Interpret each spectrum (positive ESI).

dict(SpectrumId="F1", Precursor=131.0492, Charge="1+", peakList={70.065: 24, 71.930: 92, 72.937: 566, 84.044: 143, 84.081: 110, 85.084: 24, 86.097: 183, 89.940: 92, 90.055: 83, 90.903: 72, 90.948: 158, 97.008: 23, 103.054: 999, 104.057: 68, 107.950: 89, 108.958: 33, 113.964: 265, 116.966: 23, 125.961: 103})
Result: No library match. Formula: undetermined. Losses from the precursor: CO to 103.054. Fragments with one fitting formula: 103.054 C8H7+, 84.081 C5H10N+. Eluted at 29 s.

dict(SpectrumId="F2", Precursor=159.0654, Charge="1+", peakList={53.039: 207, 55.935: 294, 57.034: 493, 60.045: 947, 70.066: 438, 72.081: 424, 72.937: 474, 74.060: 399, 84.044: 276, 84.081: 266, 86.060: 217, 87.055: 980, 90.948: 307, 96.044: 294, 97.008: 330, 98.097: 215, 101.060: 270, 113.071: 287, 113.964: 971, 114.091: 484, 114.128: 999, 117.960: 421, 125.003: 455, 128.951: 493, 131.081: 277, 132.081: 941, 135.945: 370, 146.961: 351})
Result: Reads as inorganic or metal-containing ion. This scan alone may not settle the call. Eluted at 30 s.

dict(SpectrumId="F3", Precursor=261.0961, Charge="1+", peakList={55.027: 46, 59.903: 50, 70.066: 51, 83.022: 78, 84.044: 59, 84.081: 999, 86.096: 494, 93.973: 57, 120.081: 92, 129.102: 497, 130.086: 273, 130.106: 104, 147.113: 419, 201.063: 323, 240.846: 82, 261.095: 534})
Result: Ion formula probably C14H14NO4+. What was isolated is the M+1 isotope of that ion. Eluted at 31 s.

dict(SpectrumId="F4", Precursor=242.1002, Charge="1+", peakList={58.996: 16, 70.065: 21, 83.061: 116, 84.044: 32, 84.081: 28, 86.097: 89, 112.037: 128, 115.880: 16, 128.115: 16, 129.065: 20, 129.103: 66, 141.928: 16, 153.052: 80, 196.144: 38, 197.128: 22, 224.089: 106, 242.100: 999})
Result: Likely pantothenic acid, CC(C)(CO)C(O)C(=O)NCCC(=O)O (C9H17NO5, [M+Na]+). Class: Organooxygen compounds. Eluted at 31 s.
Assigned peaks: 242.100 = C9H17NNaO5+ precursor; 224.089 = C9H15NNaO4+; 153.052 = C6H10NaO3+; 112.037 = C3H7NNaO2+; 86.097 = C5H12N+; 84.081 = C5H10N+; 84.044 = C4H6NO+; 70.065 = C4H8N+
Structure candidates for C9H17NO5 [M+Na]+, most likely first: pantothenic acid, CC(C)(CO)C(O)C(=O)NCCC(=O)O (0.87); not listed (0.13)

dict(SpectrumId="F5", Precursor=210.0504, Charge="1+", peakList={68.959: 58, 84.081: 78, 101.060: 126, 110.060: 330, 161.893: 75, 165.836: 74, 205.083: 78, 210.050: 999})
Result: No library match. Formula: undetermined. Fragments with one fitting formula: 110.060 C6H8NO+. Eluted at 32 s.

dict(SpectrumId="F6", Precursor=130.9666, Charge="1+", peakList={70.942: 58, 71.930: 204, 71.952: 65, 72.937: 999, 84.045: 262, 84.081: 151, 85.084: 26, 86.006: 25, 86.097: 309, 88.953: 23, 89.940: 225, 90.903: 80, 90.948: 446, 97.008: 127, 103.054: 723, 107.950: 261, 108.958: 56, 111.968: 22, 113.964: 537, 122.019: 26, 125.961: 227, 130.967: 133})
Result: Probably not a sample metabolite as such: iron adduct ion, FeC2H5NO2+. Eluted at 32 s.

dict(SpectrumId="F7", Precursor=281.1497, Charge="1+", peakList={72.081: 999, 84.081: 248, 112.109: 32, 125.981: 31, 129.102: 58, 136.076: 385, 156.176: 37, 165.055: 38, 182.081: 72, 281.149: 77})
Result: [M+H]+ of C14H20N2O4; probably Val-Tyr, CC(C)C(N)C(=O)NC(Cc1ccc(O)cc1)C(=O)O or a near isomer. Class: Carboxylic acids and derivatives. Eluted at 34 s.
Assigned peaks: 281.149 = C14H21N2O4+ precursor; 182.081 = C9H12NO3+; 136.076 = C8H10NO+; 129.102 = C6H13N2O+; 84.081 = C5H10N+; 72.081 = C4H10N+
Structure candidates for C14H20N2O4 [M+H]+, most likely first: Val-Tyr, CC(C)C(N)C(=O)NC(Cc1ccc(O)cc1)C(=O)O (0.13); not listed (0.87)

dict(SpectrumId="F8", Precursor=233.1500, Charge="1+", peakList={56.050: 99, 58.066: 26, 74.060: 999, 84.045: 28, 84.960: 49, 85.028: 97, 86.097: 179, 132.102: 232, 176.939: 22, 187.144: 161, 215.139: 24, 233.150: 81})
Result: Likely formula C10H20N2O4 ([M+H]+, ion C10H21N2O4+). Class: Carboxylic acids and derivatives. Eluted at 34 s.
Assigned peaks: 233.150 = C10H21N2O4+ precursor; 187.144 = C9H19N2O2+; 132.102 = C6H14NO2+; 86.097 = C5H12N+; 85.028 = C4H5O2+; 74.060 = C3H8NO+; 56.050 = C3H6N+
Structure candidates for C10H20N2O4 [M+H]+, most likely first: Threonylleucine, CC(C)CC(NC(=O)C(N)C(C)O)C(=O)O (0.30); Thr-Ile, CCC(C)C(NC(=O)C(N)C(C)O)C(=O)O (0.10); not listed (0.60)

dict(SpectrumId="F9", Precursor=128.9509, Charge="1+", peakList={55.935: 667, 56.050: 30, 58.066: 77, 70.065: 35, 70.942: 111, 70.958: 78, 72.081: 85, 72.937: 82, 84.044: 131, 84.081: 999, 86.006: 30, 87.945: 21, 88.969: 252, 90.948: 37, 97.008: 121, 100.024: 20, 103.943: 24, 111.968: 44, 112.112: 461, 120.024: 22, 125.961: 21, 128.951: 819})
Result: Reads as inorganic or metal-containing ion. Eluted at 34 s.

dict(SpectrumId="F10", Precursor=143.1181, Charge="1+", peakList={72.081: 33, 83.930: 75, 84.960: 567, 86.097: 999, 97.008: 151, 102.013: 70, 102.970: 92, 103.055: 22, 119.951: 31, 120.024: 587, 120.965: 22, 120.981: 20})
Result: Likely formula C7H14N2O ([M+H]+, ion C7H15N2O+). Some main peaks are unassigned, so the spectrum may be mixed. Eluted at 36 s.

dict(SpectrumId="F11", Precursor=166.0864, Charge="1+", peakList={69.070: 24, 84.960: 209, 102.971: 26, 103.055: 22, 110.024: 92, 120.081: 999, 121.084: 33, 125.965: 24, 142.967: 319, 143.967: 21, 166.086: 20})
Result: Likely formula C9H11NO2 ([M+H]+, ion C9H12NO2+). This scan alone may not settle the call. Eluted at 38 s.
Assigned peaks: 166.086 = C9H12NO2+ precursor; 120.081 = C8H10N+; 110.024 = C5H4NO2+

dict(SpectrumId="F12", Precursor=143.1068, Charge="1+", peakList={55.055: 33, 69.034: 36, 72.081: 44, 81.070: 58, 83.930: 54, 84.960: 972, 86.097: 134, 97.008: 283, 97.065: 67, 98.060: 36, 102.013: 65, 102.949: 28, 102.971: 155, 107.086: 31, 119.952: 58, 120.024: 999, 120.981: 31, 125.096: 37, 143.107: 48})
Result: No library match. Formula: undetermined. Fragments with one fitting formula: 97.065 C6H9O+, 86.097 C5H12N+, 81.070 C6H9+. Eluted at 44 s.

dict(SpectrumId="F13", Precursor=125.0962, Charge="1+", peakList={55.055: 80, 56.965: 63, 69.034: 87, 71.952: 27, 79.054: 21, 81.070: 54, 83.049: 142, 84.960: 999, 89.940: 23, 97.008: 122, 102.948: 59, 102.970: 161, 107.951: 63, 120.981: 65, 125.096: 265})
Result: Ion formula probably C8H13O+. Some main peaks are unassigned, so the spectrum may be mixed. Eluted at 45 s.

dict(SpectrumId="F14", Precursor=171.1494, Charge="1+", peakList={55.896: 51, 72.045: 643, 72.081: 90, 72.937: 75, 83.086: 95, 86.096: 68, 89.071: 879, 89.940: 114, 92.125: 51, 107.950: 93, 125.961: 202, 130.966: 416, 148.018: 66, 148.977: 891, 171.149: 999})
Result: Ion formula probably C9H19N2O+. Eluted at 46 s.

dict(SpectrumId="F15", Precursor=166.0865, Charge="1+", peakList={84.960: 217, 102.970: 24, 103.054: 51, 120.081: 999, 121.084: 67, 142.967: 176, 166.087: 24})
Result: Likely Phenylalanine, NC(Cc1ccccc1)C(=O)O (C9H11NO2, [M+H]+). This scan alone may not settle the call. Eluted at 59 s.
Assigned peaks: 166.087 = C9H12NO2+ precursor; 120.081 = C8H10N+ phenylalanine immonium; 103.054 = C8H7+
Structure candidates for C9H11NO2 [M+H]+, most likely first: Phenylalanine, NC(Cc1ccccc1)C(=O)O (0.81); not listed (0.19)

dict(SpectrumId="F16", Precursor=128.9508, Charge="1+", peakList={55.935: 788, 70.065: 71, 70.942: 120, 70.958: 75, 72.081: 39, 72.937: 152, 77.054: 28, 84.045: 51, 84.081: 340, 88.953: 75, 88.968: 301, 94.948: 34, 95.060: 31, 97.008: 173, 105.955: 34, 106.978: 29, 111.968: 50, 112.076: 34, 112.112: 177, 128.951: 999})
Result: Reads as inorganic or metal-containing ion. Eluted at 59 s.

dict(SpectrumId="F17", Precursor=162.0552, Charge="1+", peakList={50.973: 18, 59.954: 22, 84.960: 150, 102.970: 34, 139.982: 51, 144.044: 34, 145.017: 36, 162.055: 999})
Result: Reads as metal adduct ion. Eluted at 63 s.

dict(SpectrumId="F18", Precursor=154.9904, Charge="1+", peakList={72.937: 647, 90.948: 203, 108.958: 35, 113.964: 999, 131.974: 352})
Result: Reads as inorganic or metal-containing ion. Eluted at 64 s.

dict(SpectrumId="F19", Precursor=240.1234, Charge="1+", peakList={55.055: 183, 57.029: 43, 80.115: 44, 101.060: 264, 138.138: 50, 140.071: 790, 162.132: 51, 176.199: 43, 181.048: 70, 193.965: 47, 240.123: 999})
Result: Likely formula C12H17NO4 ([M+H]+, ion C12H18NO4+). This scan alone may not settle the call. Eluted at 64 s.
Assigned peaks: 240.123 = C12H18NO4+ precursor; 140.071 = C7H10NO2+; 101.060 = C5H9O2+; 55.055 = C4H7+

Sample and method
Sample origin: Rattus
Acquired on: Q Exactive
Preparation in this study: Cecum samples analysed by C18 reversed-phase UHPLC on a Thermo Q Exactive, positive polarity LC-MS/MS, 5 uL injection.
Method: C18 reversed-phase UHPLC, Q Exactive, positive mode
Material: cecum
Study: SEED - Rat Cecum
Tags: SEED, CMI, rat, cecum
Accession: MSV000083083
